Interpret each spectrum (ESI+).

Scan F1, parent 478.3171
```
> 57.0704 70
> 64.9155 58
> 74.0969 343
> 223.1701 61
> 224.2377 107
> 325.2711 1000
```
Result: Small ions: 74.0969 C4H12N+, 57.0704 C4H9+. No confident formula. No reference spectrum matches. Observed at 707 s.

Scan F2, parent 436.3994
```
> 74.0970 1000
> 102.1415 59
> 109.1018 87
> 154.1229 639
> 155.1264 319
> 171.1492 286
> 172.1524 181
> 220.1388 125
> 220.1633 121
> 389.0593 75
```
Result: Small ions: 171.1492 C9H19N2O+, 154.1229 C9H16NO+, 109.1018 C8H13+, 74.0970 C4H12N+. No confident formula. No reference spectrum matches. Observed at 721 s.

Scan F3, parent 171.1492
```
> 56.0503 304 C3H6N+
> 62.9825 230
> 67.0548 76 C5H7+
> 69.0708 110 C5H9+
> 72.0450 687 C3H6NO+
> 83.0862 150 C6H11+
> 89.0714 770 C3H9N2O+
> 91.0546 68 C7H7+
> 93.0703 78 C7H9+
> 109.1015 258 C8H13+
> 114.0525 59
> 119.0862 89
> 137.0966 79
> 154.1227 1000 C9H16NO+
> 171.1492 866 precursor
```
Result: Best ion formula, uncertain: C9H19N2O+. This spectrum alone may not be enough to confirm it. Observed at 724 s.

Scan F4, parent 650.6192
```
> 64.9840 43
> 74.0970 281 C4H12N+
> 142.1590 1000 C9H20N+
> 248.8737 46
> 303.3333 76
```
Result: Best ion formula, uncertain: C40H80N3O3+. Observed at 727 s.

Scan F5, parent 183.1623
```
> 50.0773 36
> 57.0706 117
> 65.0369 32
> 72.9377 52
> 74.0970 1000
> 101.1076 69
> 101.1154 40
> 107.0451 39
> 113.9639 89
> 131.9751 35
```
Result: Small ions: 101.1076 C5H13N2+, 74.0970 C4H12N+. No confident formula. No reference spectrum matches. Observed at 750 s.

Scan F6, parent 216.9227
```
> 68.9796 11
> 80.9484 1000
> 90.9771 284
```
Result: Probably not a sample metabolite as such: salt cluster ion, C2H2O4ClNa4+. This scan alone may not settle the call. Observed at 753 s.

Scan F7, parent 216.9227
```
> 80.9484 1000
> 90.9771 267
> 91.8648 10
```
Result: Probably not a sample metabolite as such: salt cluster ion, C2H2O4ClNa4+. This scan alone may not settle the call. Observed at 797 s.

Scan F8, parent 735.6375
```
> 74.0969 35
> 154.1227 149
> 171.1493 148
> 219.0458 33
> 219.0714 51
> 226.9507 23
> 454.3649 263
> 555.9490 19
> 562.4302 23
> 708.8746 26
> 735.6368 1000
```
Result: Small ions: 171.1493 C9H19N2O+, 154.1227 C9H16NO+, 74.0969 C4H12N+. No confident formula. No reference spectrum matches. Observed at 820 s.

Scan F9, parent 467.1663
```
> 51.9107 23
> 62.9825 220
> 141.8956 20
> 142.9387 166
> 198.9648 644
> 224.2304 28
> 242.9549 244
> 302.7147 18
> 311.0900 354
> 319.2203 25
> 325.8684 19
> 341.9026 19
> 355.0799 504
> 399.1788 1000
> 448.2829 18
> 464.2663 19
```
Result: Formula candidates: C19H32O11P+ (62% of fragment height). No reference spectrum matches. Observed at 825 s.

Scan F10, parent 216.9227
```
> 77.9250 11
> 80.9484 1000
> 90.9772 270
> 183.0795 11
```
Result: Likely inorganic or metal-containing ion. Observed at 836 s.

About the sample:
Source given for the study: environmental samples
Instrument: Q Exactive HF
Preparation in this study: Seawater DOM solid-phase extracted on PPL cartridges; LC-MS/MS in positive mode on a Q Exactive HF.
Sample: method: LC-MS/MS positive mode, Q Exactive HF; extract: PPL solid-phase extraction; setting: ocean cast 43; material: seawater dissolved organic matter
Dataset: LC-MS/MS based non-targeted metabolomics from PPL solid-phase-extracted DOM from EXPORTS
Keywords: DOM, LC-MS/MS
